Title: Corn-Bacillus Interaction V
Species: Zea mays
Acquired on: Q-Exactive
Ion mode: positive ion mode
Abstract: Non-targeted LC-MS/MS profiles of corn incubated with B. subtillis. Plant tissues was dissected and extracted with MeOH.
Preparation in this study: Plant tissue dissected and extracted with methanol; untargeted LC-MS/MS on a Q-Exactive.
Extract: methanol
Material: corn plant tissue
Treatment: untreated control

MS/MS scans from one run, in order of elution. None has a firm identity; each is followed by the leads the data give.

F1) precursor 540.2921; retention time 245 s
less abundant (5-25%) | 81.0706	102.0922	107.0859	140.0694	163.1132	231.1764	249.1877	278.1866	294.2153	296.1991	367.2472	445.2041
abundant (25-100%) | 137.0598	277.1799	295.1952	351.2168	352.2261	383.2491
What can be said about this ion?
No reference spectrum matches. Formula: undetermined. Small ions: 107.0859 C8H11+, 102.0922 C5H12NO+, 81.0706 C6H9+.

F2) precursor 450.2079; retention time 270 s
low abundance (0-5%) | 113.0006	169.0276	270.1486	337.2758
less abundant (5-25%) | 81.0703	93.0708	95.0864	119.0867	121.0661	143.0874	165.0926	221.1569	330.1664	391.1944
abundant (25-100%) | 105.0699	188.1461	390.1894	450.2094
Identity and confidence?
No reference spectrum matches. Formula: undetermined. Small ions: 105.0699 C8H9+, 95.0864 C7H11+, 81.0703 C6H9+.

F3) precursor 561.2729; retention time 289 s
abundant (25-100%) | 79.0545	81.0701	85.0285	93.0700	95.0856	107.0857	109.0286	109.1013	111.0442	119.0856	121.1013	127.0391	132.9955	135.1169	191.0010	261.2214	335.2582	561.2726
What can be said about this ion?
Ion formula probably C27H45O10S+. (p = 0.76).
Peak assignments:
- 79.0545 C6H7+
- 81.0701 C6H9+
- 85.0285 C4H5O2+
- 93.0700 C7H9+
- 95.0856 C7H11+
- 107.0857 C8H11+
- 109.0286 C6H5O2+
- 109.1013 C8H13+
- 111.0442 C6H7O2+
- 119.0856 C9H11+
- 127.0391 C6H7O3+
- 132.9955 C4H5O3S+
- 135.1169 C10H15+
- 191.0010 C6H7O5S+
- 261.2214 C18H29O+
- 335.2582 C21H35O3+
- 561.2726 precursor

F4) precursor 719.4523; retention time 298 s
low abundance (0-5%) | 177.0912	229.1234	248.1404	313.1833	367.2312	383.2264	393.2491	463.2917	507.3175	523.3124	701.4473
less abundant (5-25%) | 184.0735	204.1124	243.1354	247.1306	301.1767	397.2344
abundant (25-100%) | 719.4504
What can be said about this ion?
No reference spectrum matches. Formula: undetermined.

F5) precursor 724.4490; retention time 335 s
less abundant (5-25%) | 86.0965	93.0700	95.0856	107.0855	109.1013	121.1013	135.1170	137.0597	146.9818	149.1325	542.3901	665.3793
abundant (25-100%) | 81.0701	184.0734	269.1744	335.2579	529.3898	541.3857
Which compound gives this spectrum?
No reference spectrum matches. Formula: undetermined. Small ions: 149.1325 C11H17+, 135.1170 C10H15+, 109.1013 C8H13+, 107.0855 C8H11+, 95.0856 C7H11+, 93.0700 C7H9+, 86.0965 C5H12N+, 81.0701 C6H9+.

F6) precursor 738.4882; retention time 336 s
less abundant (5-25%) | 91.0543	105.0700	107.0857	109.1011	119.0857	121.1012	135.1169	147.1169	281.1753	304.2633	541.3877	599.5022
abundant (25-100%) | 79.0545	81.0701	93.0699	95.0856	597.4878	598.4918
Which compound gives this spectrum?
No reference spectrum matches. Formula: undetermined. Small ions: 147.1169 C11H15+, 135.1169 C10H15+, 119.0857 C9H11+, 109.1011 C8H13+, 107.0857 C8H11+, 105.0700 C8H9+, 95.0856 C7H11+, 93.0699 C7H9+, 91.0543 C7H7+, 81.0701 C6H9+, 79.0545 C6H7+. Commonly read as 91.0543 (benzyl or tropylium), though other structures fit.

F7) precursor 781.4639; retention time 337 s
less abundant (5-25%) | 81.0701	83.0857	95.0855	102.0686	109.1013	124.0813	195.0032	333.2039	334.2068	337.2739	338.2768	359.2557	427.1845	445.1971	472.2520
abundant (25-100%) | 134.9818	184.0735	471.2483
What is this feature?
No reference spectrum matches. Formula: undetermined. Small ions: 109.1013 C8H13+, 95.0855 C7H11+, 83.0857 C6H11+, 81.0701 C6H9+.

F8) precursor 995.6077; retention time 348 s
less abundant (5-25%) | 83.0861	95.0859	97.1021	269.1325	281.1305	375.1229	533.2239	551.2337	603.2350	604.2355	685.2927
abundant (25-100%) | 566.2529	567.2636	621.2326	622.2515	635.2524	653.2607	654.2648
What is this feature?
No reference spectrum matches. Formula: undetermined. Small ions: 97.1021 C7H13+, 95.0859 C7H11+, 83.0861 C6H11+.
